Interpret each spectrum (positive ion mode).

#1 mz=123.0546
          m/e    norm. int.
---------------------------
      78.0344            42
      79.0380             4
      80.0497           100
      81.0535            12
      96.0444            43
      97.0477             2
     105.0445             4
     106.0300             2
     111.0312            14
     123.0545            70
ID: [M+H]+ of C6H6N2O, probably Nicotinamide, NC(=O)c1cccnc1. Class: Pyridines and derivatives. This scan alone may not settle the call. (p = 0.79). Eluted at 19 s.
Chance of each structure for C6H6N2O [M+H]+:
- Nicotinamide, NC(=O)c1cccnc1 79%
- not listed 21%
Assigned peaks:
- 80.0497 C5H6N+ (HNCO lost)
- 96.0444 C5H6NO+ (HCN lost)
- 123.0545 C6H7N2O+ precursor

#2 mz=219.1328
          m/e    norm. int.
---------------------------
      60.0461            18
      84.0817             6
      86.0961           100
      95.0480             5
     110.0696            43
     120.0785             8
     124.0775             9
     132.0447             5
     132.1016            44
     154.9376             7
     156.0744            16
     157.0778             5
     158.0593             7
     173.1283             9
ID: Best ion formula, uncertain: C9H19N2O4+. Class: Carboxylic acids and derivatives. (p = 0.66). Eluted at 36 s.
Assigned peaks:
- 86.0961 C5H12N+ (C4H7NO4 lost)
- 95.0480 C6H7O+ (C3H12N2O3 lost)
- 132.1016 C6H14NO2+ (C3H5NO2 lost)
- 173.1283 C8H17N2O2+ (CH2O2 lost)

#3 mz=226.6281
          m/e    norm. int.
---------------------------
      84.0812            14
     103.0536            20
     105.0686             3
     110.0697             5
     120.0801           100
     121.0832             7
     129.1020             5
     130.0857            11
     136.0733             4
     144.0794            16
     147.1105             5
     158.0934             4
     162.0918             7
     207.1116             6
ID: No annotation. Eluted at 26 s.

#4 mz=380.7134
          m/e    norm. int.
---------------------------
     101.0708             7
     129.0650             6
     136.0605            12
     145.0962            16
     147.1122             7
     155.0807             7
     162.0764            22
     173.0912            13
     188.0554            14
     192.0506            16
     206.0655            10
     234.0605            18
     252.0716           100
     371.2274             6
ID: By mass alone: 173.0912 C7H13N2O3+, 155.0807 C7H11N2O2+, 147.1122 C6H15N2O2+, 145.0962 C6H13N2O2+, 129.0650 C5H9N2O2+, 101.0708 C4H9N2O+. Eluted at 40 s.

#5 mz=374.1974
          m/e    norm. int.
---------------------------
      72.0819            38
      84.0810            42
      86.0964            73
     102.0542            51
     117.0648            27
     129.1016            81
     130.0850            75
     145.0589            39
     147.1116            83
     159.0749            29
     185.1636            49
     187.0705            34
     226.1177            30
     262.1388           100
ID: By mass alone: 159.0749 C6H11N2O3+, 147.1116 C6H15N2O2+, 129.1016 C6H13N2O+, 117.0648 C4H9N2O2+, 102.0542 C4H8NO2+, 86.0964 C5H12N+, 84.0810 C5H10N+. Often a marker: 86.0964 (leucine or isoleucine immonium), 84.0810 (lysine or pipecolate immonium); isomers are possible. Eluted at 28 s.

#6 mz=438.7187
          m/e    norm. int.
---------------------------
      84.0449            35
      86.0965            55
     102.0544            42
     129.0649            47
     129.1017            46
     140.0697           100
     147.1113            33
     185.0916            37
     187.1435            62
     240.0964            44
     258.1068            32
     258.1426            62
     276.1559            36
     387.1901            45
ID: By mass alone: 147.1113 C6H15N2O2+, 129.1017 C6H13N2O+, 129.0649 C5H9N2O2+, 102.0544 C4H8NO2+, 86.0965 C5H12N+. Often a marker: 86.0965 (leucine or isoleucine immonium); isomers are possible. Eluted at 35 s.

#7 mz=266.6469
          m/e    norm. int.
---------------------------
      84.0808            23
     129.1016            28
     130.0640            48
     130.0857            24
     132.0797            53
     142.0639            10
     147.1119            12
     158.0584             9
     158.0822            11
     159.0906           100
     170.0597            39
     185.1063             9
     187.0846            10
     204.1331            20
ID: No confident match or formula. Eluted at 52 s.

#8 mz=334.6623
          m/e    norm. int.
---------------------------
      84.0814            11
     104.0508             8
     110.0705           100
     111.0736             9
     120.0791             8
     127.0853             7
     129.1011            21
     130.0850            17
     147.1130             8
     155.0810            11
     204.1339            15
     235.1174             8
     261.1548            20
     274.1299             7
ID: By mass alone: 110.0705 C5H8N3+. Often a marker: 110.0705 (histidine immonium); isomers are possible. Eluted at 37 s.

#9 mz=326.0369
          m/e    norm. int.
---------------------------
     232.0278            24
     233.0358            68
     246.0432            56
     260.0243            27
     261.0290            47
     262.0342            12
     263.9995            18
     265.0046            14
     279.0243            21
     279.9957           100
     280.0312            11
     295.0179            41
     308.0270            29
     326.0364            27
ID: The ion is C11H12N5O3S2+. (p = 0.95). Eluted at 92 s.
Assigned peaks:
- 232.0278 C9H6N5OS+ (C2H6O2S lost)
- 246.0432 C10H8N5OS+ (CH4O2S lost)
- 260.0243 C7H10N5O2S2+ (C4H2O lost)
- 261.0290 C10H7N5O2S+•
- 263.9995 C9H6N5OS2+ (C2H6O2 lost)
- 279.0243 C10H9N5OS2+•
- 280.0312 C10H10N5OS2+ (CH2O2 lost)
- 295.0179 C10H9N5O2S2+•
- 308.0270 C11H10N5O2S2+ (H2O lost)
- 326.0364 C11H12N5O3S2+ precursor

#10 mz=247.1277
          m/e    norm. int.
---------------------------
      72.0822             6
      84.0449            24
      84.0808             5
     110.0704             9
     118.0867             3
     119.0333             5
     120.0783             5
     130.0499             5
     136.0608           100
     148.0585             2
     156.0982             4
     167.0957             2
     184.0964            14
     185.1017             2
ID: The ion is C10H19N2O5+. This scan alone may not settle the call. Eluted at 29 s.

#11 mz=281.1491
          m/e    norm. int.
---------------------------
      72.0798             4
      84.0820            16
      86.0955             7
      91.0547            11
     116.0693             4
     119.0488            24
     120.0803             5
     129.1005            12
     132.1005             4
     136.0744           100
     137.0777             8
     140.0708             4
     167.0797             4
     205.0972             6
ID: Likely formula C14H20N2O4 ([M+H]+, ion C14H21N2O4+). Class: Carboxylic acids and derivatives. This scan alone may not settle the call. (p = 0.92). Eluted at 41 s.
Chance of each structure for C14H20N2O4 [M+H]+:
- Val-Tyr, CC(C)C(N)C(=O)NC(Cc1ccc(O)cc1)C(=O)O 30%
- CCCC(N)C(=O)NC(Cc1ccc(O)cc1)C(=O)O 4%
- not listed 66%
Assigned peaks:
- 86.0955 C5H12N+ (C9H9NO4 lost)
- 91.0547 C7H7+ (C7H14N2O4 lost)
- 119.0488 C8H7O+ (C6H14N2O3 lost)
- 136.0744 C8H10NO+ (C6H11NO3 lost)

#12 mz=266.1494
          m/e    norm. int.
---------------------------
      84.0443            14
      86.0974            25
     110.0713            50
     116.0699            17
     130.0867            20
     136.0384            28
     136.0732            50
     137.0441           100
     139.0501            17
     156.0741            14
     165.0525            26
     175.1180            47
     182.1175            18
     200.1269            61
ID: By mass alone: 116.0699 C5H10NO2+, 84.0443 C4H6NO+. Eluted at 24 s.

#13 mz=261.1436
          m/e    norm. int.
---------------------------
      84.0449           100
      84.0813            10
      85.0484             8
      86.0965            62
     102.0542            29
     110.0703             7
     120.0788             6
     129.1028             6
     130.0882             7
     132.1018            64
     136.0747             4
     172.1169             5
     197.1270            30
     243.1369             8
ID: Likely formula C11H20N2O5 ([M+H]+, ion C11H21N2O5+). Class: Carboxylic acids and derivatives. This scan alone may not settle the call. (p = 0.72). Eluted at 43 s.
Chance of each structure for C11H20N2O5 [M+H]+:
- Glu-Leu, CC(C)CC(NC(=O)C(N)CCC(=O)O)C(=O)O 17%
- gamma-Glu-Ile, CCC(C)C(NC(=O)CCC(N)C(=O)O)C(=O)O 6%
- gamma-Glutamylleucine, CC(C)CC(NC(=O)CCC(N)C(=O)O)C(=O)O 3%
- 2-[(2-amino-4-carboxybutanoyl)amino]hexanoic acid, CCCCC(NC(=O)C(N)CCC(=O)O)C(=O)O 3%
- glutamylisoleucine, CCC(C)C(NC(=O)C(N)CCC(=O)O)C(=O)O 3%
- not listed 68%
Assigned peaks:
- 84.0449 C4H6NO+ (C7H15NO4 lost)
- 84.0813 C5H10N+ (C6H11NO5 lost)
- 86.0965 C5H12N+ (C6H9NO5 lost)
- 102.0542 C4H8NO2+ (C7H13NO3 lost)
- 132.1018 C6H14NO2+ (C5H7NO3 lost)
- 136.0747 C8H10NO+ (C3H11NO4 lost)
- 197.1270 C10H17N2O2+ (CH2O2 + H2O lost)

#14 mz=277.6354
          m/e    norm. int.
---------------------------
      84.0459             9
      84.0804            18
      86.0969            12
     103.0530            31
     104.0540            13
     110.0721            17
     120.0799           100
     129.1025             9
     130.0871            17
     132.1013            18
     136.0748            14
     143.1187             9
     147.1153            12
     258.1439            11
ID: No confident match or formula. Eluted at 48 s.

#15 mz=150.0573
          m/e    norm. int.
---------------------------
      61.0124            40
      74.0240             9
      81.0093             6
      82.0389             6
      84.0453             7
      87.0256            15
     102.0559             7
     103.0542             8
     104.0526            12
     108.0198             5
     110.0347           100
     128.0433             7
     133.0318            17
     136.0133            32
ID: The ion is C5H12NO2S+. This scan alone may not settle the call. Much of the strong signal is not assigned to this ion. Eluted at 19 s.

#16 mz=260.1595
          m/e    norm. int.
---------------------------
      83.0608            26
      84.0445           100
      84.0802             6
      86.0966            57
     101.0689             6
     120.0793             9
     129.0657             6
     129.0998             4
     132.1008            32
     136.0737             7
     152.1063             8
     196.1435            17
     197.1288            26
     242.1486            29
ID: [M+H]+ of C11H21N3O4; a weak lead is Gln-Leu, CC(C)CC(NC(=O)C(N)CCC(N)=O)C(=O)O or something close to it. Class: Carboxylic acids and derivatives. (p = 0.54). Eluted at 38 s.
Chance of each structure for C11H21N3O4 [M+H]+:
- Gln-Leu, CC(C)CC(NC(=O)C(N)CCC(N)=O)C(=O)O 54%
- Gln-Ile, CCC(C)C(NC(=O)C(N)CCC(N)=O)C(=O)O 5%
- not listed 41%
Assigned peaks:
- 83.0608 C4H7N2+ (C7H15NO4 lost)
- 84.0445 C4H6NO+ (C7H16N2O3 lost)
- 84.0802 C5H10N+ (C6H12N2O4 lost)
- 86.0966 C5H12N+ (C6H10N2O4 lost)
- 129.0657 C5H9N2O2+ (C6H13NO2 lost)
- 132.1008 C6H14NO2+ (C5H8N2O2 lost)
- 152.1063 C9H14NO+ (C2H8N2O3 lost)
- 196.1435 C10H18N3O+ (CH2O2 + H2O lost)
- 242.1486 C11H20N3O3+ (H2O lost)

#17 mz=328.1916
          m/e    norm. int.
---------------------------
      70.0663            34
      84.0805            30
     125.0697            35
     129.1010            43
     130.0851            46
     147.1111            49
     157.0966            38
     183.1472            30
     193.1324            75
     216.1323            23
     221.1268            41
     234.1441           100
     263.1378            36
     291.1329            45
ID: By mass alone: 84.0805 C5H10N+. Often a marker: 84.0805 (lysine or pipecolate immonium); isomers are possible. Eluted at 66 s.

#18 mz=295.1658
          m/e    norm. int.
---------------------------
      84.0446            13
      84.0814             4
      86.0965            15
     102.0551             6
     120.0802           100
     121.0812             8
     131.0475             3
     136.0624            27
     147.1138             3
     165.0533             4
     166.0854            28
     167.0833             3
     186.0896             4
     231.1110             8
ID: Likely formula C15H22N2O4 ([M+H]+, ion C15H23N2O4+). Class: Carboxylic acids and derivatives. (p = 0.80). Eluted at 67 s.
Chance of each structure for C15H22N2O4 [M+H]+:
- H-Leu-Tyr-OH, CC(C)CC(N)C(=O)NC(Cc1ccc(O)cc1)C(=O)O 12%
- Ile-Tyr, CCC(C)C(N)C(=O)NC(Cc1ccc(O)cc1)C(=O)O 3%
- not listed 85%
Assigned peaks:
- 84.0446 C4H6NO+
- 86.0965 C5H12N+
- 102.0551 C4H8NO2+ (C11H15NO2 lost)
- 136.0624 C7H8N2O+•
- 165.0533 C9H9O3+ (C6H14N2O lost)
- 166.0854 C9H12NO2+ (C6H11NO2 lost)
- 186.0896 C12H12NO+ (C3H11NO3 lost)
- 231.1110 C13H15N2O2+ (C2H8O2 lost)

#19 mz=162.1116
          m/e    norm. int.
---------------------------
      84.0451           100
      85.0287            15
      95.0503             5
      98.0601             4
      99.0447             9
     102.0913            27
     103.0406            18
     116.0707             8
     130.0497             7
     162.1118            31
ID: Best ion formula, uncertain: C7H16NO3+. This scan alone may not settle the call. Eluted at 16 s.

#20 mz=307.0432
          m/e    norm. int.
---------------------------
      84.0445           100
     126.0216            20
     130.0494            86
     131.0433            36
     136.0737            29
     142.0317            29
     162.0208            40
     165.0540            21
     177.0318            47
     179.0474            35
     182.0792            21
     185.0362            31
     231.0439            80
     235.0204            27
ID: By mass alone: 130.0494 C5H8NO3+, 84.0445 C4H6NO+. Often a marker: 84.0445 (glutamate or glutamine fragment); isomers are possible. Eluted at 16 s.

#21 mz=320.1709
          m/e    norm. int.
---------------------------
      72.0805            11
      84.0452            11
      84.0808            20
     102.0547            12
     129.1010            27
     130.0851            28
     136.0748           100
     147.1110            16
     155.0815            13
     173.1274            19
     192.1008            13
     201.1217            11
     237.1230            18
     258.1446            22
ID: Best ion formula, uncertain: C14H26NO7+. The call may need more than this one scan. (p = 0.74). Eluted at 29 s.
Assigned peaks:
- 72.0805 C4H10N+
- 84.0808 C5H10N+
- 102.0547 C4H8NO2+
- 130.0851 C6H12NO2+ (C8H14O5 lost)
- 136.0748 C8H10NO+ (C6H16O6 lost)
- 192.1008 C11H14NO2+ (C3H12O5 lost)

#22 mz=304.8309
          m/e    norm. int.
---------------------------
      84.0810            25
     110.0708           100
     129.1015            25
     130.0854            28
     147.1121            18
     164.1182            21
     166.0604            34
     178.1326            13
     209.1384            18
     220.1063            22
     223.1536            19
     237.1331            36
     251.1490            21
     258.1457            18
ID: By mass alone: 84.0810 C5H10N+. Often a marker: 84.0810 (lysine or pipecolate immonium); isomers are possible. Eluted at 74 s.

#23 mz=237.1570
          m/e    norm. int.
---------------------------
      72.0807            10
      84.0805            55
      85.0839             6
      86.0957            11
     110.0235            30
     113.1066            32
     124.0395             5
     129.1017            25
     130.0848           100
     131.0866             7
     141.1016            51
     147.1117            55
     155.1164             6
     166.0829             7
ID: By mass alone: 147.1117 C6H15N2O2+, 141.1016 C7H13N2O+, 129.1017 C6H13N2O+, 113.1066 C6H13N2+, 86.0957 C5H12N+, 84.0805 C5H10N+, 72.0807 C4H10N+. Often a marker: 84.0805 (lysine or pipecolate immonium); isomers are possible. Eluted at 35 s.

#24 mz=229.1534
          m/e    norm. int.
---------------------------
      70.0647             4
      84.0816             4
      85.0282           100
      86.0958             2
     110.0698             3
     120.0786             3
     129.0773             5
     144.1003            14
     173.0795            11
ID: Likely formula C11H20N2O3 ([M+H]+, ion C11H21N2O3+). This scan alone may not settle the call. (p = 0.73). Eluted at 44 s.
Assigned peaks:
- 85.0282 C4H5O2+ (C7H16N2O lost)
- 144.1003 C7H14NO2+ (C4H7NO lost)

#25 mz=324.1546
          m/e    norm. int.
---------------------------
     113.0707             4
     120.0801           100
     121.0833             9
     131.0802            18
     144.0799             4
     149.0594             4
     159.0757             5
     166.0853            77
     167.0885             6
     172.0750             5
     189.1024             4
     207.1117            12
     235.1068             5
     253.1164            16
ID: Likely Ala-Ser-Phe, CC(N)C(=O)NC(CO)C(=O)NC(Cc1ccccc1)C(=O)O or a close isomer (C15H21N3O5, [M+H]+). Class: Polypeptides. (p = 0.77). Eluted at 80 s.
Chance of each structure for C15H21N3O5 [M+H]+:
- Ala-Ser-Phe, CC(N)C(=O)NC(CO)C(=O)NC(Cc1ccccc1)C(=O)O 77%
- not listed 23%
Assigned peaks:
- 113.0707 C5H9N2O+
- 131.0802 C5H11N2O2+ (C10H11NO3 lost)
- 144.0799 C10H10N+ (C5H12N2O5 lost)
- 149.0594 C9H9O2+ (C6H13N3O3 lost)
- 159.0757 C6H11N2O3+ (C9H11NO2 lost)
- 166.0853 C9H12NO2+ (C6H10N2O3 lost)
- 172.0750 C11H10NO+ (C4H12N2O4 lost)
- 207.1117 C11H15N2O2+ (C4H7NO3 lost)
- 235.1068 C12H15N2O3+ (C3H7NO2 lost)
- 253.1164 C12H17N2O4+ (C3H5NO lost)

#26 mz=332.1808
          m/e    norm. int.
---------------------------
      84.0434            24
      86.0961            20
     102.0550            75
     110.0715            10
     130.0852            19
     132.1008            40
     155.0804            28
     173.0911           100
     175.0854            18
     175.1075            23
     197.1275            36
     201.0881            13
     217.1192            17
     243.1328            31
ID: Likely formula C14H25N3O6 ([M+H]+, ion C14H26N3O6+). (p = 0.81). Eluted at 72 s.
Assigned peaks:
- 84.0434 C4H6NO+
- 86.0961 C5H12N+
- 102.0550 C4H8NO2+
- 110.0715 C5H8N3+
- 130.0852 C6H12NO2+
- 132.1008 C6H14NO2+
- 155.0804 C7H11N2O2+ (C7H15NO4 lost)
- 173.0911 C7H13N2O3+ (C7H13NO3 lost)
- 175.0854 C10H11N2O+ (C4H15NO5 lost)
- 175.1075 C7H15N2O3+ (C7H11NO3 lost)
- 197.1275 C10H17N2O2+ (C4H9NO4 lost)
- 201.0881 C11H11N3O+•
- 217.1192 C12H15N3O+•
- 243.1328 C11H19N2O4+ (C3H7NO2 lost)

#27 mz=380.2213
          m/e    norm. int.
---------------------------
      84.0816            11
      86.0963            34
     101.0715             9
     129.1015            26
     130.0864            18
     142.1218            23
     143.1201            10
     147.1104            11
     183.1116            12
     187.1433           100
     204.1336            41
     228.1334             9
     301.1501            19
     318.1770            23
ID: By mass alone: 142.1218 C8H16NO+, 130.0864 C6H12NO2+, 86.0963 C5H12N+. Eluted at 85 s.

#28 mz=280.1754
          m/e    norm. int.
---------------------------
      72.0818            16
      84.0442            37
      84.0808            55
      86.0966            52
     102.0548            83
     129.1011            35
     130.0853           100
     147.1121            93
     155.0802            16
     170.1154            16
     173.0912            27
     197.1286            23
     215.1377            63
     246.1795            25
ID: By mass alone: 147.1121 C6H15N2O2+, 102.0548 C4H8NO2+, 86.0966 C5H12N+, 84.0808 C5H10N+. Often a marker: 86.0966 (leucine or isoleucine immonium), 84.0808 (lysine or pipecolate immonium); isomers are possible. Eluted at 56 s.

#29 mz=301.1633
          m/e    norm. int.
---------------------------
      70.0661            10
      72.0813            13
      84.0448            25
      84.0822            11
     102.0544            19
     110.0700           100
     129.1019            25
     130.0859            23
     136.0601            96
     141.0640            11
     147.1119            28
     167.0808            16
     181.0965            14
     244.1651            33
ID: By mass alone: 167.0808 C8H11N2O2+, 147.1119 C6H15N2O2+, 130.0859 C6H12NO2+, 129.1019 C6H13N2O+, 110.0700 C5H8N3+, 102.0544 C4H8NO2+. Often a marker: 110.0700 (histidine immonium); isomers are possible. Eluted at 24 s.

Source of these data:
Species: Mus musculus
Acquired on: impact
Method: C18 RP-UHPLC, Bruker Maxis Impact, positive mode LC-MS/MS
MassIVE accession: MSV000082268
